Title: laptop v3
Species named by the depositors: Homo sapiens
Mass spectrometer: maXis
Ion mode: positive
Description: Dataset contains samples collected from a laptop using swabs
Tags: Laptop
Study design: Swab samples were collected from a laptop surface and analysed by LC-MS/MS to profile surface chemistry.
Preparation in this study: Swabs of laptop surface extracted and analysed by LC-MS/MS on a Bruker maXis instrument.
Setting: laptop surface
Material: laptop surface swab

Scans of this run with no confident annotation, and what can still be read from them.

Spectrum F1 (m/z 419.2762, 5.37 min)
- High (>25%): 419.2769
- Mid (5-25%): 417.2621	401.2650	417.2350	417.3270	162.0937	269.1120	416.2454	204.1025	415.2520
Ion formula probably C25H39O5+. This scan alone may not settle the call.

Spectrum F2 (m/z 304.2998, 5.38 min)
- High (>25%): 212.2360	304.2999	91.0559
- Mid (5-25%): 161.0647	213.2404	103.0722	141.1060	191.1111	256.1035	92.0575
[M]+ of C21H38N; a weak lead is Benzododecinium, CCCCCCCCCCCC[N+](C)(C)Cc1ccccc1 or something close to it.

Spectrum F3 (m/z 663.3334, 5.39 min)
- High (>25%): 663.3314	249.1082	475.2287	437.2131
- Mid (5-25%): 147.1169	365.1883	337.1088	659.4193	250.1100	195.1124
Fragments with one fitting formula: 147.1169 C11H15+. Formula: undetermined. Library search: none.

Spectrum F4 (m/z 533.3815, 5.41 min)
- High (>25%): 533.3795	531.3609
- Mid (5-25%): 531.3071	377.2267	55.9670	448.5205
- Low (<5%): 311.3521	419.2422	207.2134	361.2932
Ion formula probably C30H54NaO6+.

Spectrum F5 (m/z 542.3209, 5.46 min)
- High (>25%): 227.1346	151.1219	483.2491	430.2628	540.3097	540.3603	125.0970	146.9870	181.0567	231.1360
Ion formula probably C26H50NNaO7P+. This scan alone may not settle the call.

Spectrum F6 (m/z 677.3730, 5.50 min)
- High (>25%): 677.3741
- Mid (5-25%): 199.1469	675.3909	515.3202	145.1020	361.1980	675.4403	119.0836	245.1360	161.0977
Ion formula probably C31H58NaO14+. This scan alone may not settle the call.

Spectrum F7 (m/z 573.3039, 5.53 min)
- High (>25%): 313.2730 [C19H37O3+]
- Mid (5-25%): 314.2770	98.9831	155.0126	573.3094 [C25H50O12P+ precursor]	239.2399	571.3189	275.1281 [C16H19O4+]	149.1326 [C11H17+]	261.1351
Likely the lipid LPI 16:0 (C25H49O12P, [M+H]+).

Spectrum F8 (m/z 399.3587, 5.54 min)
- High (>25%): 296.2948 [C19H38NO+]
- Mid (5-25%): 297.2982
- Low (<5%): 95.0832	228.0627	157.0972	123.1173	236.1329	227.0607	119.0866	297.3553
Ion formula probably C23H47N2O3+.
Chance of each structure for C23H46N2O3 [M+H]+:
  pendecamaine, CCCCCCCCCCCCCCCC(=O)NCCC[N+](C)(C)CC(=O)[O-], p=0.49
  other, p=0.51

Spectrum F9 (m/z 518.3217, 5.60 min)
- High (>25%): 459.2491 [C21H41NaO7P+ loss of C3H9N]	460.2496
- Mid (5-25%): 518.3190 [C24H50NNaO7P+ precursor]	104.1100	313.2755	146.9834 [C4H4O4P+]	461.2563	516.3645	314.2807	147.1192
Likely the lipid LPC 16:0 (C24H50NO7P, [M+Na]+).

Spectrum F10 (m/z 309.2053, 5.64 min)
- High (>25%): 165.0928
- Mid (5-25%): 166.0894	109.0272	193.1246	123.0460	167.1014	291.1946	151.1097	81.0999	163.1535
Ion formula C18H29O4+; adduct and structure open. This scan alone may not settle the call. Much of the strong signal is not assigned to this ion.

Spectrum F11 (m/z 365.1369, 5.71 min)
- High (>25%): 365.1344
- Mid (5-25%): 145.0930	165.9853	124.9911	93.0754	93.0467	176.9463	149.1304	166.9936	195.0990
Ion formula probably C20H22NaO5+. This ion alone may not settle the call.

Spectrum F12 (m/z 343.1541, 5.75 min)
- High (>25%): 105.0340 [C7H5O+]	163.0760 [C10H11O2+]
- Mid (5-25%): 106.0365
- Low (<5%): 164.0796
[M+H]+ of C20H22O5; best candidate, uncertain: Di(propylene glycol) dibenzoate, CC(COCC(C)OC(=O)c1ccccc1)OC(=O)c1ccccc1. Class: Benzene and substituted derivatives. This scan alone may not settle the call.
Chance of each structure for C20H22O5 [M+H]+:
  Di(propylene glycol) dibenzoate, CC(COCC(C)OC(=O)c1ccccc1)OC(=O)c1ccccc1, p=0.57
  2-(2-benzoyloxypropoxy)propyl benzoate, CC(COC(=O)c1ccccc1)OCC(C)OC(=O)c1ccccc1, p=0.13
  3-(3-benzoyloxypropoxy)propyl benzoate, O=C(OCCCOCCCOC(=O)c1ccccc1)c1ccccc1, p=0.10
  2-(1-benzoyloxypropan-2-yloxy)propyl benzoate, CC(COC(=O)c1ccccc1)OC(C)COC(=O)c1ccccc1, p=0.05
  other, p=0.15

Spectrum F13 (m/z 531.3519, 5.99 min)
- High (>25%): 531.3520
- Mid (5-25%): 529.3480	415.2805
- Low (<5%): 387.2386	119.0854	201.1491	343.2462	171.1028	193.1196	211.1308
Fragments with one fitting formula: 119.0854 C9H11+. Formula: undetermined. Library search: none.

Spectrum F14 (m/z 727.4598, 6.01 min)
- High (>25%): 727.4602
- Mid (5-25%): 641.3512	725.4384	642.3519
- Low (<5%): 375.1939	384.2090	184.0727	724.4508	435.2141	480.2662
Formula: undetermined. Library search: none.

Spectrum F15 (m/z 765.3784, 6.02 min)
- High (>25%): 283.0194	765.3821 [C34H63NaO15P+ precursor]	505.3518
- Mid (5-25%): 125.0985	506.3528	763.4525	523.3598	284.0250	147.0801 [C10H11O+]	119.0866
Likely the lipid PI 25:1;O2 (C34H63O15P, [M+Na]+). This scan alone may not settle the call.

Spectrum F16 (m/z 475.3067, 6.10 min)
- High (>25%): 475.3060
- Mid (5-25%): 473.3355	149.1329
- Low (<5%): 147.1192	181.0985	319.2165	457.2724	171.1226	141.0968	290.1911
Ion formula probably C28H43O6+. This scan alone may not settle the call.

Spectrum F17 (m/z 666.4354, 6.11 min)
- High (>25%): 184.0742 [C5H15NO4P+]
- Mid (5-25%): 663.4637	125.0006 [C2H6O4P+]	663.3371	185.0766	664.3362
- Low (<5%): 664.4677	666.4315 [C33H65NO10P+ precursor]	543.3890
Likely the lipid PC 25:1;O2 (C33H64NO10P, [M+H]+).

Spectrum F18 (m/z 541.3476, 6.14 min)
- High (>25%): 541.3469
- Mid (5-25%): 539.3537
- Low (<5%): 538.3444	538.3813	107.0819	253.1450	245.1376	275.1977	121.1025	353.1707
Formula: undetermined. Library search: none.

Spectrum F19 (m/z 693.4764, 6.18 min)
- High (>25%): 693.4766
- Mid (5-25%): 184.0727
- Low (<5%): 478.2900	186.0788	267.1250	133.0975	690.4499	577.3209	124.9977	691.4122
Formula: undetermined. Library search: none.

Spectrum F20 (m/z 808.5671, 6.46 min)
- High (>25%): 184.0728 [C5H15NO4P+]
- Mid (5-25%): 124.9985	355.2829 [C21H39O4+]	211.0911	808.5640 [C42H83NO11P+ precursor]	210.1177	790.5661	650.4357 [C33H65NO9P+]	377.2233 [C22H34O3P+]
- Low (<5%): 185.0737
Ion C42H83NO11P+, likely [M+H]+ of C42H82NO11P; structure open. Class: Glycerophospholipids.
Chance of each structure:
  CCCCCCCCCCCCCCCC(=O)OCC(COP(=O)([O-])OCC[N+](C)(C)C)OC(=O)CCCCCCCC1OOC(CCCCCCCC)O1 as [M+H]+, p=0.44
  CCCCCCCCCCCCCCCC(=O)OCC(COP(=O)(O)OCC[N+](C)(C)C)OC(=O)CCCCCCCC1OOOC1CCCCCCCC as [M]+, p=0.06
  other, p=0.50

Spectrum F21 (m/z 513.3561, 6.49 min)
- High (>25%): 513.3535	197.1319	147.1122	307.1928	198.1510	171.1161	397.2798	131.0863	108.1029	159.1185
Ion formula probably C32H49O5+. This scan alone may not settle the call. Much of the strong signal is not assigned to this ion.

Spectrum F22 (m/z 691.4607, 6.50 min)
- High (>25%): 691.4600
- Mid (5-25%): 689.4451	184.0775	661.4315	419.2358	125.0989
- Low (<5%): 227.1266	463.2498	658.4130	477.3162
Formula: undetermined. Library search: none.

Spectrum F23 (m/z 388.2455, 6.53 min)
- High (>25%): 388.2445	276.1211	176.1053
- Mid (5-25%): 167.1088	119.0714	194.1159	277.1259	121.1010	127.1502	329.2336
Fragments with one fitting formula: 121.1010 C9H13+. Formula: undetermined. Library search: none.

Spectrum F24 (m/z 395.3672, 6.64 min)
- High (>25%): 105.0694 [C8H9+]	145.1016 [C11H13+]	159.1176 [C12H15+]	117.0673	395.3636 [C29H47+ precursor]	129.0702 [C10H9+]	133.1008 [C10H13+]	119.0853 [C9H11+]	107.0832	131.0859 [C10H11+]
Ion C29H47+, likely [M+H-2H2O]+ of C29H50O2; structure open. Class: Steroids and steroid derivatives.

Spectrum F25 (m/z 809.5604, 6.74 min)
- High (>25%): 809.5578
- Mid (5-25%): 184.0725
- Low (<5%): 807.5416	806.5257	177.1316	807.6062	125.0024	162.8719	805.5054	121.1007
Fragments with one fitting formula: 121.1007 C9H13+. Formula: undetermined. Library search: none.

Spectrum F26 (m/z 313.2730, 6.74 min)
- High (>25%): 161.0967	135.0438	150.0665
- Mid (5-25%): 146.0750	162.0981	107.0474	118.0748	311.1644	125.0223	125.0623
Ion formula probably C19H37O3+. This scan alone may not settle the call.

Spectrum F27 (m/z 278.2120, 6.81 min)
- High (>25%): 151.0623 [C8H9NO2+•]	150.0540 [C8H8NO2+]	166.0862 [C9H12NO2+ from *OC(=O)c1ccc(N(C)C)cc1]
- Mid (5-25%): 134.0594 [C8H8NO+]	107.0709	167.1022	152.0679	278.2119 [C17H28NO2+ precursor]	61.0121	168.0929
Likely 2-Ethylhexyl 4-(dimethylamino)benzoate, CCCCC(CC)COC(=O)c1ccc(N(C)C)cc1 (C17H27NO2, [M+H]+). Class: Benzene and substituted derivatives. This scan alone may not settle the call.
Chance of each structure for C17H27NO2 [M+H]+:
  2-Ethylhexyl 4-(dimethylamino)benzoate, CCCCC(CC)COC(=O)c1ccc(N(C)C)cc1, p=0.89
  other, p=0.11

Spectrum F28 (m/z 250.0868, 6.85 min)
- High (>25%): 204.0800 [C15H10N+ loss of CH2O2]	203.0732 [C15H9N+•]	176.0612 [C14H8+•]	232.0746 [C16H10NO+ loss of H2O]	177.0667	151.0552 [C12H7+ loss of C4H5NO2]
- Mid (5-25%): 179.0847 [C14H11+ loss of C2HNO2]	205.0778	233.0807	165.0705 [C13H9+ loss of C3H3NO2]
Likely 2-Cyano-3,3-diphenylacrylic acid, N#CC(C(=O)O)=C(c1ccccc1)c1ccccc1 (C16H11NO2, [M+H]+). Class: Benzene and substituted derivatives.
Chance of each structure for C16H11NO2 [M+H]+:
  2-Cyano-3,3-diphenylacrylic acid, N#CC(C(=O)O)=C(c1ccccc1)c1ccccc1, p=0.86
  other, p=0.14

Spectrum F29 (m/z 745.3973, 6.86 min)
- High (>25%): 384.1931	385.1966	272.0676 [C16H11NNaO2+]
- Mid (5-25%): 743.4821	724.4730	163.1055	724.7849	173.0871	402.2314	380.2692
Ion formula C48H54N2NaO4+; adduct and structure open. This scan alone may not settle the call.

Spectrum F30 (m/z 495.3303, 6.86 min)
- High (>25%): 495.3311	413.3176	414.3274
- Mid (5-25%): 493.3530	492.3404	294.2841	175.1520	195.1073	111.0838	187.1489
Formula: undetermined. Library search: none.

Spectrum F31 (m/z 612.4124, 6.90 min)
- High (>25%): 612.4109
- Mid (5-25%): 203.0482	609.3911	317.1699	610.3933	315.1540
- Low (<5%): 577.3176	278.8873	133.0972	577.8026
Formula: undetermined. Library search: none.

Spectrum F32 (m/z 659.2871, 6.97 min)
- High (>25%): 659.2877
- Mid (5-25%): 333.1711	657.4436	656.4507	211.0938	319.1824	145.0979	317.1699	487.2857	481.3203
Ion formula probably C33H50NaO8P2+. This ion alone may not settle the call.

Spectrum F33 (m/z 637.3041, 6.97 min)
- High (>25%): 581.2446 [C29H43O8P2+ loss of C4H8]	337.0238	393.0876 [C15H23O8P2+]	525.1802 [C25H35O8P2+]	582.2423	469.1223	147.1149
- Mid (5-25%): 634.4316	635.4307	637.3039 [C33H51O8P2+ precursor]
Ion formula probably C33H51O8P2+.
Chance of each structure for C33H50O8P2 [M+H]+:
  CC(C)(C)c1ccc(OP2(=O)OCC3(CO2)COP(=O)(Oc2ccc(C(C)(C)C)cc2C(C)(C)C)OC3)c(C(C)(C)C)c1, p=0.47
  other, p=0.53

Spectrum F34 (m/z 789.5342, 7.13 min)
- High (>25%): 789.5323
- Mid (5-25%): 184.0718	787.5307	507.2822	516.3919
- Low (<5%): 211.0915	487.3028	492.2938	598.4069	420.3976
Formula: undetermined. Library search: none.
